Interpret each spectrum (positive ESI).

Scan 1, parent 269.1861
mz = 269.1864; h = 1000; ann = precursor,
mz = 251.1397; h = 37,
mz = 251.1033; h = 29,
mz = 223.1153; h = 33,
mz = 213.1258; h = 19,
mz = 211.1080; h = 33; ann = C10H15N2O3+ (C4H10 lost),
mz = 199.1075; h = 99; ann = C9H15N2O3+ (C5H10 lost),
mz = 182.0811; h = 18; ann = C9H12NO3+ (C5H13N lost),
mz = 181.0969; h = 30; ann = C9H13N2O2+ (C5H12O lost),
mz = 179.1548; h = 213; ann = C11H19N2+ (C3H6O3 lost),
mz = 167.0703; h = 32; ann = C9H11O3+ (C5H14N2 lost),
mz = 163.0865; h = 58,
mz = 153.0552; h = 22; ann = C8H9O3+ (C6H16N2 lost),
mz = 151.0769; h = 22,
mz = 140.0701; h = 32; ann = C7H10NO2+ (C7H15NO lost),
mz = 126.0915; h = 28; ann = C7H12NO+ (C7H13NO2 lost),
mz = 126.0558; h = 17; ann = C6H8NO2+ (C8H17NO lost),
mz = 124.0867; h = 22,
mz = 123.0917; h = 44; ann = C7H11N2+ (C7H14O3 lost),
mz = 123.0798; h = 31; ann = C8H11O+ (C6H14N2O2 lost),
mz = 123.0553; h = 20; ann = C6H7N2O+ (C8H18O2 lost),
mz = 121.0762; h = 20; ann = C7H9N2+ (C7H16O3 lost),
mz = 116.0706; h = 27; ann = C5H10NO2+ (C9H15NO lost),
mz = 111.0446; h = 20; ann = C6H7O2+ (C8H18N2O lost),
mz = 109.0762; h = 59; ann = C6H9N2+ (C8H16O3 lost),
mz = 97.0287; h = 20; ann = C5H5O2+ (C9H20N2O lost),
mz = 84.0810; h = 33; ann = C5H10N+ (C9H15NO3 lost),
mz = 81.0337; h = 20; ann = C5H5O+ (C9H20N2O2 lost),
mz = 71.0858; h = 26; ann = C5H11+ (C9H14N2O3 lost),
mz = 70.0656; h = 29; ann = C4H8N+ (C10H17NO3 lost)
Best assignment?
Best ion formula, uncertain: C14H25N2O3+. Confidence 0.54. RT = 0.5 min

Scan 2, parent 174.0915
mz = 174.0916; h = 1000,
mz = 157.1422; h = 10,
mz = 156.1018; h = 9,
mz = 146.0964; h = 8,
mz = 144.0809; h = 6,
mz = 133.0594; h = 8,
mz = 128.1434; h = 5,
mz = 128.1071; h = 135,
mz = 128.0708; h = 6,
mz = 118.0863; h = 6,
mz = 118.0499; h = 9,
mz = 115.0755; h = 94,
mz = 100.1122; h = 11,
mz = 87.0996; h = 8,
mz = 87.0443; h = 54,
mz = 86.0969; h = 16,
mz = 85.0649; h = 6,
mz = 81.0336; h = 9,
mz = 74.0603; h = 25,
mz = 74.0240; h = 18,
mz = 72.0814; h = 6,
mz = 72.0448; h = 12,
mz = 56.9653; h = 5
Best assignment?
Best ion formula, uncertain: C11H12NO+. This spectrum alone may not be enough to confirm it. RT = 0.6 min

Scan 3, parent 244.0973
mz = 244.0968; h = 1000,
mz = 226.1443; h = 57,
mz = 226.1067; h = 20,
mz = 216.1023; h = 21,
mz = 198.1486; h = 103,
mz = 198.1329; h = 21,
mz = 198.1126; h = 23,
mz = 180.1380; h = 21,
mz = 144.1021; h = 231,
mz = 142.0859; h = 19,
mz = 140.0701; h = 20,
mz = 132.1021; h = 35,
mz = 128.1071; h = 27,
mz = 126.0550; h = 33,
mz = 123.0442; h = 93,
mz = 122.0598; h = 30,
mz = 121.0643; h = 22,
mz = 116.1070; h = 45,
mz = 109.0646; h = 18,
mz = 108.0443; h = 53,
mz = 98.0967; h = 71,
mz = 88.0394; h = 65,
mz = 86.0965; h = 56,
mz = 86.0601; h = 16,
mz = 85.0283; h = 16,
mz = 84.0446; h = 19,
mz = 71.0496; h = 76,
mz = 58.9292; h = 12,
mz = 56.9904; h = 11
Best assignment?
Best ion formula, uncertain: C14H14NO3+. A better scan would help confirm this. RT = 0.6 min

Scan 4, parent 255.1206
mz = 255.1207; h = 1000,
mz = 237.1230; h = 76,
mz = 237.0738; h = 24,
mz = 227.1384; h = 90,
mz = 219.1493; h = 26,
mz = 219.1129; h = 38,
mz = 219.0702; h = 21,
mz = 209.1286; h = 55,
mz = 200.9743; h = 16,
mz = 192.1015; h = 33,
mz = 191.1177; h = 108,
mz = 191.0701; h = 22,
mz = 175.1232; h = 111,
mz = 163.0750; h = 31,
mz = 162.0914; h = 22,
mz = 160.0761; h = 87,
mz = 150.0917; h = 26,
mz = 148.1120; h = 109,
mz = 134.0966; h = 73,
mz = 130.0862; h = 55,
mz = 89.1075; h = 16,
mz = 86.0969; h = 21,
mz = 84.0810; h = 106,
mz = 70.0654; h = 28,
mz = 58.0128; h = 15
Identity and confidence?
Fragments with one fitting formula: 150.0917 C9H12NO+, 148.1120 C10H14N+, 134.0966 C9H12N+, 130.0862 C6H12NO2+, 89.1075 C4H13N2+, 86.0969 C5H12N+, 84.0810 C5H10N+, 70.0654 C4H8N+. Possible markers: 86.0969 (leucine or isoleucine immonium), 84.0810 (lysine or pipecolate immonium), 70.0654 (proline immonium). No confident formula. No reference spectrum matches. RT = 0.7 min

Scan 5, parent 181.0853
mz = 181.0859; h = 1000; ann = precursor,
mz = 163.0753; h = 869; ann = C10H11O2+ (H2O lost),
mz = 163.0394; h = 92,
mz = 153.0547; h = 104; ann = C8H9O3+ (C2H4 lost),
mz = 151.0759; h = 79; ann = C9H11O2+ (CH2O lost),
mz = 149.0595; h = 72; ann = C9H9O2+ (CH4O lost),
mz = 149.0232; h = 208,
mz = 139.0757; h = 254; ann = C8H11O2+ (C2H2O lost),
mz = 139.0391; h = 111; ann = C7H7O3+ (C3H6 lost),
mz = 138.0661; h = 401,
mz = 137.0824; h = 286,
mz = 137.0599; h = 405; ann = C8H9O2+ (C2H4O lost),
mz = 135.0805; h = 878; ann = C9H11O+ (CH2O2 lost),
mz = 135.0665; h = 138,
mz = 135.0445; h = 79; ann = C8H7O2+ (C2H6O lost),
mz = 125.0597; h = 98; ann = C7H9O2+ (C3H4O lost),
mz = 123.0800; h = 80; ann = C8H11O+ (C2H2O2 lost),
mz = 123.0437; h = 254; ann = C7H7O2+ (C3H6O lost),
mz = 121.1012; h = 79,
mz = 121.0648; h = 389; ann = C8H9O+ (C2H4O2 lost),
mz = 119.0493; h = 116; ann = C8H7O+ (C2H6O2 lost),
mz = 117.0697; h = 79; ann = C9H9+ (CH2O2 + H2O lost),
mz = 111.0805; h = 120; ann = C7H11O+ (C3H2O2 lost),
mz = 111.0443; h = 137; ann = C6H7O2+ (C4H6O lost),
mz = 110.0712; h = 91,
mz = 109.0651; h = 90; ann = C7H9O+ (C3H4O2 lost),
mz = 108.0560; h = 69,
mz = 107.0857; h = 173; ann = C8H11+ (C2H2O3 lost),
mz = 107.0490; h = 104; ann = C7H7O+ (C3H6O2 lost),
mz = 99.0442; h = 670; ann = C5H7O2+ (C5H6O lost),
mz = 97.0647; h = 68; ann = C6H9O+ (C4H4O2 lost),
mz = 95.0492; h = 347; ann = C6H7O+ (C4H6O2 lost),
mz = 93.0699; h = 316; ann = C7H9+ (C3H4O3 lost),
mz = 91.0542; h = 137; ann = C7H7+ (C3H6O3 lost),
mz = 79.0543; h = 95; ann = C6H7+ (C4H6O3 lost),
mz = 71.0494; h = 114; ann = C4H7O+ (C6H6O2 lost)
What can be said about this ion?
Likely formula C10H12O3 ([M+H]+, ion C10H13O3+). Confidence 0.75. RT = 0.7 min.
Chance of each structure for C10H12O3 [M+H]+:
  Coniferyl alcohol, COc1cc(C=CCO)ccc1O, p=0.06
  other, p=0.94

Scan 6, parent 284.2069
mz = 266.1379; h = 34,
mz = 239.1492; h = 1000; ann = C10H23O6+ (C2H7N lost),
mz = 195.1229; h = 37,
mz = 177.1124; h = 102,
mz = 151.0968; h = 49; ann = C6H15O4+ (C6H15NO2 lost),
mz = 133.0860; h = 564; ann = C6H13O3+ (C6H17NO3 lost),
mz = 89.0599; h = 741; ann = C4H9O2+ (C8H21NO4 lost)
What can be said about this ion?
[M+NH4]+ of C12H26O6; best candidate, uncertain: 3,6,9,12,15-Pentaoxaheptadecan-1-ol, CCOCCOCCOCCOCCOCCO. Likely class: Organooxygen compounds. Confidence 0.55. RT = 0.7 min.
Chance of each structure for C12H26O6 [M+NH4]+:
  3,6,9,12,15-Pentaoxaheptadecan-1-ol, CCOCCOCCOCCOCCOCCO, p=0.55
  other, p=0.45

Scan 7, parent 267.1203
mz = 267.1196; h = 1000; ann = precursor,
mz = 248.8537; h = 17,
mz = 243.9658; h = 22,
mz = 221.1273; h = 42,
mz = 219.1823; h = 16,
mz = 209.0779; h = 70; ann = C9H14NaO4+ (C3H6O lost),
mz = 187.0877; h = 18,
mz = 161.0485; h = 17,
mz = 146.0431; h = 18,
mz = 127.9756; h = 15,
mz = 124.0866; h = 50,
mz = 123.0783; h = 14; ann = C6H12NaO+ (C6H8O4 lost),
mz = 122.0713; h = 102,
mz = 121.0642; h = 43; ann = C8H9O+ (C4H11NaO4 lost),
mz = 96.0441; h = 35,
mz = 66.9676; h = 14,
mz = 52.9239; h = 15
Which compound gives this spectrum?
Best ion formula, uncertain: C12H20NaO5+. A better scan would help confirm this. Confidence 0.69. RT = 0.7 min

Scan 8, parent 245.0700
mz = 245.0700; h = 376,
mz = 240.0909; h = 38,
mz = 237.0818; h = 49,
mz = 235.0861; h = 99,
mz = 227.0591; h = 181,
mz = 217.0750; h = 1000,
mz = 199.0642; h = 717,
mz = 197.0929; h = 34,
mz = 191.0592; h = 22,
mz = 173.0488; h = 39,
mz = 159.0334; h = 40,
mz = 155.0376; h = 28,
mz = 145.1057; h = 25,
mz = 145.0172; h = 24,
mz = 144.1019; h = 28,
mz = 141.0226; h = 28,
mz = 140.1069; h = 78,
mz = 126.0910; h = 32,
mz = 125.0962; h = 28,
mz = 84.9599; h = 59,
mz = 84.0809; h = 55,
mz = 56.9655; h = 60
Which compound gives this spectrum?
Reads as metal adduct ion. Confidence 0.85. RT = 0.7 min

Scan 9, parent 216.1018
mz = 216.1021; h = 502; ann = precursor,
mz = 198.1124; h = 48,
mz = 198.0762; h = 31,
mz = 174.0914; h = 71; ann = C11H12NO+ (C2H2O lost),
mz = 170.1542; h = 138,
mz = 157.0264; h = 244,
mz = 142.0497; h = 52,
mz = 121.0648; h = 1000; ann = C8H9O+ (C5H5NO lost),
mz = 116.1066; h = 29,
mz = 114.0551; h = 37,
mz = 98.0599; h = 35,
mz = 96.0445; h = 269; ann = C5H6NO+ (C8H8O lost),
mz = 93.0700; h = 63; ann = C7H9+ (C6H5NO2 lost),
mz = 86.0968; h = 35,
mz = 80.1121; h = 26,
mz = 70.0654; h = 39,
mz = 56.9654; h = 28
What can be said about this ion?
Likely formula C13H13NO2 ([M+H]+, ion C13H14NO2+). Confidence 0.78. RT = 0.7 min

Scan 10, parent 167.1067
mz = 167.1066; h = 919; ann = precursor,
mz = 152.0471; h = 66,
mz = 149.0963; h = 534; ann = C10H13O+ (H2O lost),
mz = 149.0599; h = 789,
mz = 149.0230; h = 86,
mz = 139.0757; h = 346; ann = C8H11O2+ (C2H4 lost),
mz = 135.0441; h = 296,
mz = 131.0860; h = 190; ann = C10H11+ (2 H2O lost),
mz = 125.0963; h = 646; ann = C8H13O+ (C2H2O lost),
mz = 125.0598; h = 502; ann = C7H9O2+ (C3H6 lost),
mz = 123.0805; h = 237; ann = C8H11O+ (C2H4O lost),
mz = 123.0442; h = 133; ann = C7H7O2+ (C3H8 lost),
mz = 121.1012; h = 263; ann = C9H13+ (CH2O2 lost),
mz = 121.0842; h = 529,
mz = 121.0650; h = 577; ann = C8H9O+ (C2H6O lost),
mz = 120.0805; h = 82,
mz = 111.0803; h = 165; ann = C7H11O+ (C3H4O lost),
mz = 111.0440; h = 99; ann = C6H7O2+ (C4H8 lost),
mz = 109.0649; h = 1000; ann = C7H9O+ (C3H6O lost),
mz = 107.0856; h = 667; ann = C8H11+ (C2H4O2 lost),
mz = 107.0493; h = 439; ann = C7H7O+ (C3H8O lost),
mz = 105.0701; h = 69; ann = C8H9+ (C2H6O2 lost),
mz = 97.1011; h = 204; ann = C7H13+ (C3H2O2 lost),
mz = 97.0650; h = 219; ann = C6H9O+ (C4H6O lost),
mz = 97.0287; h = 60; ann = C5H5O2+ (C5H10 lost),
mz = 95.0854; h = 134; ann = C7H11+ (C3H4O2 lost),
mz = 95.0492; h = 121; ann = C6H7O+ (C4H8O lost),
mz = 93.0700; h = 305; ann = C7H9+ (C3H6O2 lost),
mz = 91.0544; h = 210; ann = C7H7+ (C3H8O2 lost),
mz = 85.0649; h = 59; ann = C5H9O+ (C5H6O lost),
mz = 84.9601; h = 194,
mz = 81.0701; h = 363; ann = C6H9+ (C4H6O2 lost),
mz = 79.0545; h = 414; ann = C6H7+ (C4H8O2 lost),
mz = 71.0495; h = 76; ann = C4H7O+ (C6H8O lost),
mz = 67.0546; h = 79; ann = C5H7+ (C5H8O2 lost),
mz = 55.0184; h = 119; ann = C3H3O+ (C7H12O lost)
What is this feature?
Likely formula C10H14O2 ([M+H]+, ion C10H15O2+). Confidence 0.83. RT = 0.7 min

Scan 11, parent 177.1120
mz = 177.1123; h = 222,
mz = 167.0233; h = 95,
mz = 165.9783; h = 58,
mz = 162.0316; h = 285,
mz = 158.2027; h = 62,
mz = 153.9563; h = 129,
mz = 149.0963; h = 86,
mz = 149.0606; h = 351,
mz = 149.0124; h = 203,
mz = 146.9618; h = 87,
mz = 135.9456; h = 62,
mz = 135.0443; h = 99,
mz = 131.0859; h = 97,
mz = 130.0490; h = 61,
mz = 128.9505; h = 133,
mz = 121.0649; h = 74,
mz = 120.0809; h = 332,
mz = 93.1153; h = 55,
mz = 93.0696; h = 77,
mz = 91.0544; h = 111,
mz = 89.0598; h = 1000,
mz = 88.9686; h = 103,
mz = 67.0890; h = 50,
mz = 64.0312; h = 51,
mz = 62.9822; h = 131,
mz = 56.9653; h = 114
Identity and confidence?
Possibly a dimer of the ion at 89.0598. Fragments with one fitting formula: 120.0809 C8H10N+, 89.0598 C4H9O2+. Possible markers: 120.0809 (phenylalanine immonium), 89.0598 (polyethylene glycol unit). No confident formula. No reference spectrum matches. RT = 0.8 min

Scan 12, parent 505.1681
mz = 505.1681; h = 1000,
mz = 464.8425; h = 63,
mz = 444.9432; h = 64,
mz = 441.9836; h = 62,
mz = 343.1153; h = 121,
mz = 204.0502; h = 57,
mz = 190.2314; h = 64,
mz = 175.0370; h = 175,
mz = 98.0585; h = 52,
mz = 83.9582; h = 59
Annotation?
Best ion formula, uncertain: C23H30NaO11+. RT = 0.8 min

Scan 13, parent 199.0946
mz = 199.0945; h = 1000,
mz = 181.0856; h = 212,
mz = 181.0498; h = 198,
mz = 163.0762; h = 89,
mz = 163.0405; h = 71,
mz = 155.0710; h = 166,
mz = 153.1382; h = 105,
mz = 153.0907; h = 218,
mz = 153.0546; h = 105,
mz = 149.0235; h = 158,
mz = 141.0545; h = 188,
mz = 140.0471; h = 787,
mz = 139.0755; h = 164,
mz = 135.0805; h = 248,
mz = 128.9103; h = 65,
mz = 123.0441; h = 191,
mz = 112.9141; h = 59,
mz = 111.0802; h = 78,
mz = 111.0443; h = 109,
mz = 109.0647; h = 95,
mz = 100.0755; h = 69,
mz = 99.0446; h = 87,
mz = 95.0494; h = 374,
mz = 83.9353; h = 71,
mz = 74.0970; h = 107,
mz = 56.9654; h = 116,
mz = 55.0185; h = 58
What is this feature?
Fragments with one fitting formula: 153.0546 C8H9O3+, 141.0545 C7H9O3+, 135.0805 C9H11O+, 123.0441 C7H7O2+, 111.0802 C7H11O+, 109.0647 C7H9O+. No confident formula. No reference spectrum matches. RT = 0.9 min

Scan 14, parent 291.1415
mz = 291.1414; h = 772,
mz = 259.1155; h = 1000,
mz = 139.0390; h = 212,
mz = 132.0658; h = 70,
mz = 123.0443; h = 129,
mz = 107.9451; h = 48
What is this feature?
Losses from the precursor: CH4O to 259.1155. Fragments with one fitting formula: 132.0658 C5H10NO3+, 123.0443 C7H7O2+. Tentative formulas, best first: C11H24NaO7+ (79% of fragment height); C17H23O2S+ (59% of fragment height). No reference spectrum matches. RT = 0.9 min

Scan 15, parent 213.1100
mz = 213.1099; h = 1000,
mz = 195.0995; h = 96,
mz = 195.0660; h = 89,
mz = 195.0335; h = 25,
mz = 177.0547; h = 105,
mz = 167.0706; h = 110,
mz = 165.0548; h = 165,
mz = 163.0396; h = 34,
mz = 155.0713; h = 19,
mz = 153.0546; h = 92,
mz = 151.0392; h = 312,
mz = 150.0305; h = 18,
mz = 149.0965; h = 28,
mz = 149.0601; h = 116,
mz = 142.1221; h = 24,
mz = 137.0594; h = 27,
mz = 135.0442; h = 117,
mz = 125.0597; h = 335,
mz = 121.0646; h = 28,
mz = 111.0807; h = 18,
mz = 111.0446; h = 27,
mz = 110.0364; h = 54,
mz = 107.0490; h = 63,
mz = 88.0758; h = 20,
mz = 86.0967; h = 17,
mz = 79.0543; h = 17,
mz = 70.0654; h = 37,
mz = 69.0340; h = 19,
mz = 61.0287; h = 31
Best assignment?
Losses from the precursor: H2O to 195.0995. Fragments with one fitting formula: 167.0706 C9H11O3+, 153.0546 C8H9O3+, 121.0646 C8H9O+, 107.0490 C7H7O+, 88.0758 C4H10NO+, 70.0654 C4H8N+, 61.0287 C2H5O2+. No confident formula. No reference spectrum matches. RT = 0.9 min

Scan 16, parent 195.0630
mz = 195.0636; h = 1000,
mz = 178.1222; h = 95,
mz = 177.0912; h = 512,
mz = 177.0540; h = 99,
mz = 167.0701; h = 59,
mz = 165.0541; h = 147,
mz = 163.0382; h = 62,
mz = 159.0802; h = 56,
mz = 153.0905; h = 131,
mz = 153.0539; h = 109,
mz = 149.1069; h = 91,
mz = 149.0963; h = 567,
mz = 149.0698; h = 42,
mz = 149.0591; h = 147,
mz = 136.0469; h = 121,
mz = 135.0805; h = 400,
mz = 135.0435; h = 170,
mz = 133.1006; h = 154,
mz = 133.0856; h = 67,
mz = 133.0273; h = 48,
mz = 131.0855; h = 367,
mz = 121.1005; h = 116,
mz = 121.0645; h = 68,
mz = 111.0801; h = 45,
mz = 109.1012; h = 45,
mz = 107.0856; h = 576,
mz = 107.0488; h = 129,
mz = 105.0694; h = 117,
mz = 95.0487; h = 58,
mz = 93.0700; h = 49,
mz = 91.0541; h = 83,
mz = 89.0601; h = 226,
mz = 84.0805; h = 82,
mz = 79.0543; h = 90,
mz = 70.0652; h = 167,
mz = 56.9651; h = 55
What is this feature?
Fragments with one fitting formula: 121.0645 C8H9O+, 111.0801 C7H11O+, 107.0488 C7H7O+, 95.0487 C6H7O+, 93.0700 C7H9+, 89.0601 C4H9O2+, 79.0543 C6H7+. Possible markers: 89.0601 (polyethylene glycol unit). No confident formula. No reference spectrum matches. RT = 0.9 min

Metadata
Organism: Homo sapiens
Acquired on: Q Exactive
Sample: clinical group: Staphylococcus aureus device infection; extract: ethanol-water (9:1); material: feces swab; method: C18 reverse phase, positive ESI, Q Exactive; time: day 34; treatment: bacteriophage therapy with antibiotics
Dataset: Bacteriophage
